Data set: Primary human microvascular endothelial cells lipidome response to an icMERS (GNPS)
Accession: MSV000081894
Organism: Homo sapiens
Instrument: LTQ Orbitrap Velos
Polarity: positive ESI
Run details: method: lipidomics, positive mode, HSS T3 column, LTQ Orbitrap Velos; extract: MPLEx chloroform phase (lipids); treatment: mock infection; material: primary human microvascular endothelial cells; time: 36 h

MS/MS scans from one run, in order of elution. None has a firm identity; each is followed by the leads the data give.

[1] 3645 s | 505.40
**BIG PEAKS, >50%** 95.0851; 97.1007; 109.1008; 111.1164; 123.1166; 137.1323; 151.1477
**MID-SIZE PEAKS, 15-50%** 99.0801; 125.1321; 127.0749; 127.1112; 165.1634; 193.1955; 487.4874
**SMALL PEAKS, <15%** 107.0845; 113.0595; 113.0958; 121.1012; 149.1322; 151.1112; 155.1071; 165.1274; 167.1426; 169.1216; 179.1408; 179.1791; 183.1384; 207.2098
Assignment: Low-mass fragments fit 167.1426 C11H19O+, 165.1634 C12H21+, 165.1274 C11H17O+, 151.1477 C11H19+, 151.1112 C10H15O+, 149.1322 C11H17+, 137.1323 C10H17+, 127.1112 C8H15O+, 127.0749 C7H11O2+, 125.1321 C9H17+, 123.1166 C9H15+, 121.1012 C9H13+, 113.0958 C7H13O+, 113.0595 C6H9O2+, 111.1164 C8H15+, 109.1008 C8H13+, 107.0845 C8H11+, 99.0801 C6H11O+, 97.1007 C7H13+, 95.0851 C7H11+. No confident formula. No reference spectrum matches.

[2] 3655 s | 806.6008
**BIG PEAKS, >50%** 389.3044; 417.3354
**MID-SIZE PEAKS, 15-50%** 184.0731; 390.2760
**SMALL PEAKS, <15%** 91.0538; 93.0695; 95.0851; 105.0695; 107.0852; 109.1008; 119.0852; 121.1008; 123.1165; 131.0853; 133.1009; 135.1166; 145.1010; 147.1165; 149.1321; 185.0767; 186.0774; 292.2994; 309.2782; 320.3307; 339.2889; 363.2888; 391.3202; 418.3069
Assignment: Low-mass fragments fit 135.1166 C10H15+, 133.1009 C10H13+, 121.1008 C9H13+, 119.0852 C9H11+, 109.1008 C8H13+, 107.0852 C8H11+, 105.0695 C8H9+, 95.0851 C7H11+, 93.0695 C7H9+. No confident formula. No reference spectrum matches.

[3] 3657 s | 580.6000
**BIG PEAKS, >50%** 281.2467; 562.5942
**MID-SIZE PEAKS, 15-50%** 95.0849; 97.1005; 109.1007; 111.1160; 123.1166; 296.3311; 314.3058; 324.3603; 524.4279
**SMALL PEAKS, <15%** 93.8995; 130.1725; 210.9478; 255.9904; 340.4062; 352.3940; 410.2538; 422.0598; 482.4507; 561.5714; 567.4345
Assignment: Low-mass fragments fit 123.1166 C9H15+, 111.1160 C8H15+, 109.1007 C8H13+, 97.1005 C7H13+, 95.0849 C7H11+. No confident formula. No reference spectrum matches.

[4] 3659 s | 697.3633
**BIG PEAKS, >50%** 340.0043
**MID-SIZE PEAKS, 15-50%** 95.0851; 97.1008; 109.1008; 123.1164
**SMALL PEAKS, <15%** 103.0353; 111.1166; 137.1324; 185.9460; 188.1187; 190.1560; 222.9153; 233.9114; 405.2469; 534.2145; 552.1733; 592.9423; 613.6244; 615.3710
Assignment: Low-mass fragments fit 137.1324 C10H17+, 123.1164 C9H15+, 111.1166 C8H15+, 109.1008 C8H13+, 97.1008 C7H13+, 95.0851 C7H11+. No confident formula. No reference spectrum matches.

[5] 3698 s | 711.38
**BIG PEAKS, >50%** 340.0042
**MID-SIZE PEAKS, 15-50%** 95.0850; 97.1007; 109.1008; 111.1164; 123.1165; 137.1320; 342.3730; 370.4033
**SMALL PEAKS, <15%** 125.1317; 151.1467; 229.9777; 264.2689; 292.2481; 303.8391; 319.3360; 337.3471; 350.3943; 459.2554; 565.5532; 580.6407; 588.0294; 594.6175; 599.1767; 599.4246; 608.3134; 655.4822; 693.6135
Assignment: Low-mass fragments fit 137.1320 C10H17+, 125.1317 C9H17+, 123.1165 C9H15+, 111.1164 C8H15+, 109.1008 C8H13+, 97.1007 C7H13+, 95.0850 C7H11+. No confident formula. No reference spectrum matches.

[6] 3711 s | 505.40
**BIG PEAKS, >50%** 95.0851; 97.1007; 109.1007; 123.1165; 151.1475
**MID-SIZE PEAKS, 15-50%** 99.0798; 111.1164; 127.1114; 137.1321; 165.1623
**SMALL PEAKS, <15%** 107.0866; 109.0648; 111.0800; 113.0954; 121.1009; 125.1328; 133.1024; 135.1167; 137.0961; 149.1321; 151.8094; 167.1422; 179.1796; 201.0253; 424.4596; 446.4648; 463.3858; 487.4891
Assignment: Low-mass fragments fit 151.1475 C11H19+, 149.1321 C11H17+, 137.1321 C10H17+, 137.0961 C9H13O+, 135.1167 C10H15+, 127.1114 C8H15O+, 125.1328 C9H17+, 123.1165 C9H15+, 121.1009 C9H13+, 111.1164 C8H15+, 111.0800 C7H11O+, 109.1007 C8H13+, 109.0648 C7H9O+, 97.1007 C7H13+, 95.0851 C7H11+. No confident formula. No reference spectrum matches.

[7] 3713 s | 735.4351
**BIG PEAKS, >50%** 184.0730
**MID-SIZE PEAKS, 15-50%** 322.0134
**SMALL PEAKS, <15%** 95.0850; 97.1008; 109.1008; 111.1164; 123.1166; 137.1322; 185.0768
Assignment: Low-mass fragments fit 123.1166 C9H15+, 111.1164 C8H15+, 109.1008 C8H13+, 97.1008 C7H13+, 95.0850 C7H11+. No confident formula. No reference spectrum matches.

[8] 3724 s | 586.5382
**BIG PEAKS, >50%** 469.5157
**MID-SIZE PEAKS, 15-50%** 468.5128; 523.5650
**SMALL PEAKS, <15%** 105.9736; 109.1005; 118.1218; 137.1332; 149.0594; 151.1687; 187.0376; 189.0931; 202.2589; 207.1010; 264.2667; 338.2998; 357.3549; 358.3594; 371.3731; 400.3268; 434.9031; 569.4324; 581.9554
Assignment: Low-mass fragments fit 118.1218 C6H16NO+, 109.1005 C8H13+. No confident formula. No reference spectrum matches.

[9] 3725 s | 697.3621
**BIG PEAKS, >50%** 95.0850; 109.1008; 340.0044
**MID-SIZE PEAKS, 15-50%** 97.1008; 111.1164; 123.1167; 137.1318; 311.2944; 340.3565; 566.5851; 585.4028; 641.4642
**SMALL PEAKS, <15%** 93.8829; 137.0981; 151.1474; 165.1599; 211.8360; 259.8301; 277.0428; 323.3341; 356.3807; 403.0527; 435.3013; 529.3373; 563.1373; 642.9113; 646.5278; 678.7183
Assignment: Low-mass fragments fit 151.1474 C11H19+, 137.1318 C10H17+, 123.1167 C9H15+, 111.1164 C8H15+, 109.1008 C8H13+, 97.1008 C7H13+, 95.0850 C7H11+. No confident formula. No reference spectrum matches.

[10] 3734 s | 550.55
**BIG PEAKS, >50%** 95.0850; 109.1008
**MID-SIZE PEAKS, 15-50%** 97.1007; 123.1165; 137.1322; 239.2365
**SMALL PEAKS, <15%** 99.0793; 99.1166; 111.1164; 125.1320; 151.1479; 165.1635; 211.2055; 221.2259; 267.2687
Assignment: Low-mass fragments fit 151.1479 C11H19+, 137.1322 C10H17+, 125.1320 C9H17+, 123.1165 C9H15+, 111.1164 C8H15+, 109.1008 C8H13+, 97.1007 C7H13+, 95.0850 C7H11+. No confident formula. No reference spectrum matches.

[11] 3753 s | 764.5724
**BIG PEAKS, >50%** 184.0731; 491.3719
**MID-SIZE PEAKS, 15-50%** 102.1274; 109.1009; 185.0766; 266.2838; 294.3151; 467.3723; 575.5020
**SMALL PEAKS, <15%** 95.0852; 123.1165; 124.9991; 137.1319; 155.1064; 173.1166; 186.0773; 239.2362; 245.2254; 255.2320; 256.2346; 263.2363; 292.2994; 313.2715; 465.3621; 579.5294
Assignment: Low-mass fragments fit 155.1064 C9H15O2+, 123.1165 C9H15+, 109.1009 C8H13+, 102.1274 C6H16N+, 95.0852 C7H11+. No confident formula. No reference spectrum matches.

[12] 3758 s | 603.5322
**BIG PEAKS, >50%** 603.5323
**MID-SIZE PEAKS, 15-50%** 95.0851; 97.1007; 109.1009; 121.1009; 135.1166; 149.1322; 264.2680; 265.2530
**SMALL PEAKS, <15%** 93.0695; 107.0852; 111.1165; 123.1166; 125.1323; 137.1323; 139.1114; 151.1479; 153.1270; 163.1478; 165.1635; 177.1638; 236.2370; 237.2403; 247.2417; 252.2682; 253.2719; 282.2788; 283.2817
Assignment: Low-mass fragments fit 165.1635 C12H21+, 163.1478 C12H19+, 153.1270 C10H17O+, 151.1479 C11H19+, 149.1322 C11H17+, 139.1114 C9H15O+, 137.1323 C10H17+, 135.1166 C10H15+, 125.1323 C9H17+, 123.1166 C9H15+, 121.1009 C9H13+, 111.1165 C8H15+, 109.1009 C8H13+, 107.0852 C8H11+, 97.1007 C7H13+, 95.0851 C7H11+, 93.0695 C7H9+. No confident formula. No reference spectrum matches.

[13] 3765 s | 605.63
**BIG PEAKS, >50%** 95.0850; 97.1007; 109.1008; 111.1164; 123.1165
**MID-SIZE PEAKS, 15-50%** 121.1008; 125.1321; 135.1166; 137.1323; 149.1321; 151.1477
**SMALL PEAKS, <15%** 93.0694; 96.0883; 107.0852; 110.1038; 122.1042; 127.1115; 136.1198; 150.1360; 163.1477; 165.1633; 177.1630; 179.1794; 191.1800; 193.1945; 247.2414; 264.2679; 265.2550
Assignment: Low-mass fragments fit 165.1633 C12H21+, 163.1477 C12H19+, 151.1477 C11H19+, 149.1321 C11H17+, 137.1323 C10H17+, 135.1166 C10H15+, 127.1115 C8H15O+, 125.1321 C9H17+, 123.1165 C9H15+, 121.1008 C9H13+, 111.1164 C8H15+, 109.1008 C8H13+, 107.0852 C8H11+, 97.1007 C7H13+, 95.0850 C7H11+, 93.0694 C7H9+. No confident formula. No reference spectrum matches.

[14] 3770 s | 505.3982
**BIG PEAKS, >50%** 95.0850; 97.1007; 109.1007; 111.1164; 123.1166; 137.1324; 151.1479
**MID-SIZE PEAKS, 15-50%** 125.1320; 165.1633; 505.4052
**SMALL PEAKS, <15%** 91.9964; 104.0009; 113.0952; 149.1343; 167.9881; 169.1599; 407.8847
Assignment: Low-mass fragments fit 165.1633 C12H21+, 151.1479 C11H19+, 137.1324 C10H17+, 125.1320 C9H17+, 123.1166 C9H15+, 111.1164 C8H15+, 109.1007 C8H13+, 97.1007 C7H13+, 95.0850 C7H11+. No confident formula. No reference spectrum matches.

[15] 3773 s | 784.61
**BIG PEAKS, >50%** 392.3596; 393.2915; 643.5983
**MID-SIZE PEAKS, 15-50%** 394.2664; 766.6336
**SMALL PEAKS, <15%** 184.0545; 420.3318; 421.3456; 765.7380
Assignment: A weak lead: PE O-40:4, C45H84NO7P, [M+H]+. What was isolated is the M+2 isotope of that ion.

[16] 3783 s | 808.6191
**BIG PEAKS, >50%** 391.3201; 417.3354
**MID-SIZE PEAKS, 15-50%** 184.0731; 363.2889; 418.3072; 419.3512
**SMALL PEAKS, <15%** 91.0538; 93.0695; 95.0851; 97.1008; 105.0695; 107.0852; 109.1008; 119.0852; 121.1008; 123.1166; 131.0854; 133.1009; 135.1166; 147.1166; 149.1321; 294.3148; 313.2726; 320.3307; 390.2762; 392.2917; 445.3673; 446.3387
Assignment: Low-mass fragments fit 135.1166 C10H15+, 121.1008 C9H13+, 109.1008 C8H13+, 107.0852 C8H11+, 95.0851 C7H11+, 93.0695 C7H9+. No confident formula. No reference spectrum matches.

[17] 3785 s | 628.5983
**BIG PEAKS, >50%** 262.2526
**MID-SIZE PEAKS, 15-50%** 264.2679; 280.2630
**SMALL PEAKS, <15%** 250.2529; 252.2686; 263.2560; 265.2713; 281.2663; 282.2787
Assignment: No confident formula. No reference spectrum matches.

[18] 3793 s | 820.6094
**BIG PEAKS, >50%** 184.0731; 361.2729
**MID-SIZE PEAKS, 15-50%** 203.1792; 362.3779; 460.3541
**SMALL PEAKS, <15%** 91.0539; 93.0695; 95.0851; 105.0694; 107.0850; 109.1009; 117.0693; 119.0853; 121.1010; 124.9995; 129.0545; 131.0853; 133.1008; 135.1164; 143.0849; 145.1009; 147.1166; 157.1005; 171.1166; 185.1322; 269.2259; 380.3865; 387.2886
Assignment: Low-mass fragments fit 147.1166 C11H15+, 133.1008 C10H13+, 131.0853 C10H11+, 129.0545 C6H9O3+, 121.1010 C9H13+, 119.0853 C9H11+, 105.0694 C8H9+, 95.0851 C7H11+, 93.0695 C7H9+, 91.0539 C7H7+. No confident formula. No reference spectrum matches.

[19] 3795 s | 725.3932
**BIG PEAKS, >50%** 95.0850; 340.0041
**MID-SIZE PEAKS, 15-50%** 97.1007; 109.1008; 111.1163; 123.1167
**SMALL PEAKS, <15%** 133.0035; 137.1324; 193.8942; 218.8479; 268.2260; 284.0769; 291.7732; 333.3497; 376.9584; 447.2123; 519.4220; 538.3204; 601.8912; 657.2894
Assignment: Low-mass fragments fit 137.1324 C10H17+, 123.1167 C9H15+, 111.1163 C8H15+, 109.1008 C8H13+, 97.1007 C7H13+, 95.0850 C7H11+. No confident formula. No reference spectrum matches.
